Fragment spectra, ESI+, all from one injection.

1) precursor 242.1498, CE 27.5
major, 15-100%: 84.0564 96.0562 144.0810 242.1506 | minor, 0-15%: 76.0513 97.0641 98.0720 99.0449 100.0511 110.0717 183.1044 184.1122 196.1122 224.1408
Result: Ion C11H20N3O3+, likely [M+H]+ of C11H19N3O3; structure open. Estimated probability 0.79.

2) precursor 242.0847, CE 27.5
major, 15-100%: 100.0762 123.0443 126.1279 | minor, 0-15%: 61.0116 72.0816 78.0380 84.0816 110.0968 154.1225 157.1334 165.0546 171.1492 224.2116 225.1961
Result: Formula candidates: C11H16NO3S+ 0.64. If right, neutral C11H15NO3S, [M+H]+. Low-mass fragments fit 154.1225 C9H16NO+, 123.0443 C7H7O2+, 100.0762 C5H10NO+.

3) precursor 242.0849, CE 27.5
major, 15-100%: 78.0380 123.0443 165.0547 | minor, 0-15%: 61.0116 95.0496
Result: Formula candidates: C11H16NO3S+ 0.60. If right, neutral C11H15NO3S, [M+H]+. Low-mass fragments fit 123.0443 C7H7O2+.

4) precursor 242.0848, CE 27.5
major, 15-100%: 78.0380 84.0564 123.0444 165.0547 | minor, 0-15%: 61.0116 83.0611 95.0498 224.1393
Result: Formula candidates: C11H16NO3S+ 0.57. If right, neutral C11H15NO3S, [M+H]+. Low-mass fragments fit 123.0444 C7H7O2+.

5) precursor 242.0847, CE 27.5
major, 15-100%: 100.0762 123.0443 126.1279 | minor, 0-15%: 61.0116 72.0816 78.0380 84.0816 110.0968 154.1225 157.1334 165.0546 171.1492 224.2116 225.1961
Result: Formula candidates: C11H16NO3S+ 0.64. If right, neutral C11H15NO3S, [M+H]+. Low-mass fragments fit 154.1225 C9H16NO+, 123.0443 C7H7O2+, 100.0762 C5H10NO+.

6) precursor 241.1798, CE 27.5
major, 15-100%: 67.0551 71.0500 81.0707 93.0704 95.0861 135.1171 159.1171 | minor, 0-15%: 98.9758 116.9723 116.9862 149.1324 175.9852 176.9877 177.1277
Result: Ion C14H25O3+, likely [M+H]+ of C14H24O3; structure open. Estimated probability 0.85.
Possible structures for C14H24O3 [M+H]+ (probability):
  methyl 12-methoxydodeca-9,11-dienoate, COC=CC=CCCCCCCCC(=O)OC (0.21)
  not listed (0.79)

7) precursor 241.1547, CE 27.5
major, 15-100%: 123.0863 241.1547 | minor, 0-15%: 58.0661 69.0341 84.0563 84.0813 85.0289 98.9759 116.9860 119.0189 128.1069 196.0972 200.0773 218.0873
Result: Tentative composition C12H21N2O3+. This spectrum alone may not be enough to confirm it.

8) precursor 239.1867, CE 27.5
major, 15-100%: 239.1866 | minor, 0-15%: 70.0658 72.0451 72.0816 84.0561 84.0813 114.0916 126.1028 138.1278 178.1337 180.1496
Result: Ion C12H23N4O+, likely [M+H]+ of C12H22N4O; structure open. Estimated probability 0.75.

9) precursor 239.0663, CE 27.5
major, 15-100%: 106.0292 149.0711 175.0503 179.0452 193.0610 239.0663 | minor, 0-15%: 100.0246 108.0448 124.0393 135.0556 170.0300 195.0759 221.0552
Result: Likely 2-(pyridine-3-carbonylamino)butanedioic acid, O=C(O)CC(NC(=O)c1cccnc1)C(=O)O (C10H10N2O5, [M+H]+). Class: Carboxylic acids and derivatives. Estimated probability 0.71.
Possible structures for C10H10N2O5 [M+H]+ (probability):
  2-(pyridine-3-carbonylamino)butanedioic acid, O=C(O)CC(NC(=O)c1cccnc1)C(=O)O (0.71)
  not listed (0.29)

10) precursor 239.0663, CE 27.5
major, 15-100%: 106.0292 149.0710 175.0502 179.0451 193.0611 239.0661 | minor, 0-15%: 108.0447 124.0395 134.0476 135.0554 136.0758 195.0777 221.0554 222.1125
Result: Likely 2-(pyridine-3-carbonylamino)butanedioic acid, O=C(O)CC(NC(=O)c1cccnc1)C(=O)O (C10H10N2O5, [M+H]+). Class: Carboxylic acids and derivatives. Estimated probability 0.71.
Possible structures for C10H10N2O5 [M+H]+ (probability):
  2-(pyridine-3-carbonylamino)butanedioic acid, O=C(O)CC(NC(=O)c1cccnc1)C(=O)O (0.71)
  not listed (0.29)

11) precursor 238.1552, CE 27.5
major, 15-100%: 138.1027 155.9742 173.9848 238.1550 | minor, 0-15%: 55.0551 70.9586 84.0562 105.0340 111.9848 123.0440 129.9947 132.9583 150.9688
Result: Tentative composition C12H20N3O2+.

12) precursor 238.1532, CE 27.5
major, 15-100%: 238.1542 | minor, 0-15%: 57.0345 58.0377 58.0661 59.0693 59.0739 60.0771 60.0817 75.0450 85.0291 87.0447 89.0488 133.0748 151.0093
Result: Low-mass fragments fit 87.0447 C4H7O2+, 85.0291 C4H5O2+.

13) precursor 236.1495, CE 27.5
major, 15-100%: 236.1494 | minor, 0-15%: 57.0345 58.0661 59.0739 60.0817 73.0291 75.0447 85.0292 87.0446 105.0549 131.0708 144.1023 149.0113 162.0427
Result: Tentative composition C10H22NO5+. This spectrum alone may not be enough to confirm it. Estimated probability 0.80.
Possible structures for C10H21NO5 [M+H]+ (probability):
  C[N+](C)(C)C(CCOCC(O)CO)C(=O)[O-] (0.53)
  not listed (0.47)

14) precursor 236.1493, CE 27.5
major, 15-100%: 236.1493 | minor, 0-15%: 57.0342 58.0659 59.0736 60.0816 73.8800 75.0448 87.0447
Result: Likely C[N+](C)(C)C(CCOCC(O)CO)C(=O)[O-] (C10H21NO5, [M+H]+). Class: Carboxylic acids and derivatives. Estimated probability 0.74.
Possible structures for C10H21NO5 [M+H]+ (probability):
  C[N+](C)(C)C(CCOCC(O)CO)C(=O)[O-] (0.74)
  not listed (0.26)

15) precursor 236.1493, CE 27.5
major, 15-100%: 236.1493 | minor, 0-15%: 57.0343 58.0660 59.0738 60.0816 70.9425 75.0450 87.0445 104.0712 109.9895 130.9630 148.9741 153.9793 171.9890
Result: Tentative composition C10H22NO5+. This spectrum alone may not be enough to confirm it. Estimated probability 0.83.
Possible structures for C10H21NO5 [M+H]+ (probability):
  C[N+](C)(C)C(CCOCC(O)CO)C(=O)[O-] (0.53)
  not listed (0.47)

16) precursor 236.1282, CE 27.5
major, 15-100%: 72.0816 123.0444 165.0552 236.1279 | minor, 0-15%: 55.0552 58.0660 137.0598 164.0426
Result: Ion C13H18NO3+, likely [M+H]+ of C13H17NO3; structure open. Estimated probability 0.77.
Possible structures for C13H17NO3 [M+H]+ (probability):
  3-(3,4-dihydroxyphenyl)-1-pyrrolidin-1-ylpropan-1-one, O=C(CCc1ccc(O)c(O)c1)N1CCCC1 (0.16)
  3-(4-hydroxyphenyl)-2-pyrrolidin-1-ylpropanoic acid, O=C(O)C(Cc1ccc(O)cc1)N1CCCC1 (0.04)
  not listed (0.80)

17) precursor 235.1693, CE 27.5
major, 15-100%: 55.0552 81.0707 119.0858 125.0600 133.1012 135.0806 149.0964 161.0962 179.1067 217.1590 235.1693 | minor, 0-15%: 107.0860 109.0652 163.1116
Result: Ion C15H23O2+, likely [M+H]+ of C15H22O2; structure open. Estimated probability 0.79.

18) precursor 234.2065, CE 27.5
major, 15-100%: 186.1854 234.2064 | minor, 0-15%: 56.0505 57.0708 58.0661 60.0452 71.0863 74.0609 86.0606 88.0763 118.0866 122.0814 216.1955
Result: Tentatively N,N-bis(2-hydroxyethyl)octan-1-amine oxide, CCCCCCCC[N+]([O-])(CCO)CCO (C12H27NO3, [M+H]+). Class: Organonitrogen compounds. Estimated probability 0.53.
Possible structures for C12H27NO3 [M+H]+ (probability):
  N,N-bis(2-hydroxyethyl)octan-1-amine oxide, CCCCCCCC[N+]([O-])(CCO)CCO (0.53)
  CCCCC(CC)C[N+]([O-])(CCO)CCO (in silico) (0.03)
  not listed (0.44)

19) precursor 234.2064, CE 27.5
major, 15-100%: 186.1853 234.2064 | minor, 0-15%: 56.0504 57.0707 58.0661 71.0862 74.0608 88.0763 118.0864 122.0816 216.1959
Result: Tentatively N,N-bis(2-hydroxyethyl)octan-1-amine oxide, CCCCCCCC[N+]([O-])(CCO)CCO (C12H27NO3, [M+H]+). Class: Organonitrogen compounds. Estimated probability 0.53.
Possible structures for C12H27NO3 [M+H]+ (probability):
  N,N-bis(2-hydroxyethyl)octan-1-amine oxide, CCCCCCCC[N+]([O-])(CCO)CCO (0.53)
  CCCCC(CC)C[N+]([O-])(CCO)CCO (in silico) (0.03)
  not listed (0.44)

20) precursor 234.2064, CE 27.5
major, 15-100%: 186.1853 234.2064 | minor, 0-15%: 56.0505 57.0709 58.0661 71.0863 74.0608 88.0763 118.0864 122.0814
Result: Tentatively N,N-bis(2-hydroxyethyl)octan-1-amine oxide, CCCCCCCC[N+]([O-])(CCO)CCO (C12H27NO3, [M+H]+). Class: Organonitrogen compounds. Estimated probability 0.53.
Possible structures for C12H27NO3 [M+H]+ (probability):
  N,N-bis(2-hydroxyethyl)octan-1-amine oxide, CCCCCCCC[N+]([O-])(CCO)CCO (0.53)
  CCCCC(CC)C[N+]([O-])(CCO)CCO (in silico) (0.03)
  not listed (0.44)

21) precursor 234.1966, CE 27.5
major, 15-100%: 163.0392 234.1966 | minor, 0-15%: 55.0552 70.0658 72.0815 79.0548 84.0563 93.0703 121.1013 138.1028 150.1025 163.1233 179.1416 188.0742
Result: Low-mass fragments fit 150.1025 C8H12N3+, 138.1028 C7H12N3+, 121.1013 C9H13+, 93.0703 C7H9+, 72.0815 C4H10N+.

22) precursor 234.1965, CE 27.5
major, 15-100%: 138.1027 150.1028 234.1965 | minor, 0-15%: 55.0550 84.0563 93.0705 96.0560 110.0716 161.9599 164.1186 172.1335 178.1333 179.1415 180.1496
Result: Ion C14H24N3+, likely [M+H]+ of C14H23N3; structure open. Estimated probability 0.85.

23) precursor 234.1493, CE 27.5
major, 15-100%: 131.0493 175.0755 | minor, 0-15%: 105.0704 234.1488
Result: Tentatively Cinnamoylcholine, C[N+](C)(C)CCOC(=O)C=Cc1ccccc1 (C14H20NO2, [M]+). Estimated probability 0.60.
Possible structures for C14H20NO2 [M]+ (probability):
  Cinnamoylcholine, C[N+](C)(C)CCOC(=O)C=Cc1ccccc1 (0.60)
  not listed (0.40)

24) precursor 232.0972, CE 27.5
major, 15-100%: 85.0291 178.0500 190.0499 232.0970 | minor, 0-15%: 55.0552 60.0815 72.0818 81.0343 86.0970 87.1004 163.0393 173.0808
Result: Tentative composition C13H14NO3+. This spectrum alone may not be enough to confirm it. Estimated probability 0.59.

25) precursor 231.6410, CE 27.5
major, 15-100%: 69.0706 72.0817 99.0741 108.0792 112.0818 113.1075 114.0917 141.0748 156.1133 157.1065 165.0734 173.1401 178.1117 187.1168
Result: No annotation.

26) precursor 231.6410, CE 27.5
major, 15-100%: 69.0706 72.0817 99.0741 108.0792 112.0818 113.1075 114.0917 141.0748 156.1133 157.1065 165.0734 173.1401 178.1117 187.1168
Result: Not annotated.

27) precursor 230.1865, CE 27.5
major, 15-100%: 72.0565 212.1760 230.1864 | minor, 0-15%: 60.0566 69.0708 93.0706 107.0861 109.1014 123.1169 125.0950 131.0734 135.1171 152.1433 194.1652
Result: Tentative composition C11H24N3O2+. Estimated probability 0.82.
Possible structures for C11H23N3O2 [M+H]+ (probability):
  CC(C)=CCCC(C)(O)C(O)CN=C(N)N (in silico) (0.10)
  not listed (0.90)

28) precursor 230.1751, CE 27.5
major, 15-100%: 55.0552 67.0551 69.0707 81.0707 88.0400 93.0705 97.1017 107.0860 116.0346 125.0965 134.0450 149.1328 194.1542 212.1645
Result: Ion C12H24NO3+, likely [M+H]+ of C12H23NO3; structure open. Estimated probability 0.83.

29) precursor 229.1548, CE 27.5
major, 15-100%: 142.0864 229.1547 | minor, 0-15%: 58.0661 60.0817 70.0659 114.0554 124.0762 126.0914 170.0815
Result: Likely Tmap, CC(C(=O)N1CCCC1C(=O)[O-])[N+](C)(C)C (C11H21N2O3, [M]+). Class: Carboxylic acids and derivatives. Estimated probability 0.71.
Possible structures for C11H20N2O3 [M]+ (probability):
  Tmap, CC(C(=O)N1CCCC1C(=O)[O-])[N+](C)(C)C (0.71)
  not listed (0.29)

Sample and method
Organism listed for the study: Selaginella moellendorffii
Instrument: Q Exactive
Project: Reference metabolome of Selaginella moellendorffii, several tissues, redundant spectra removed
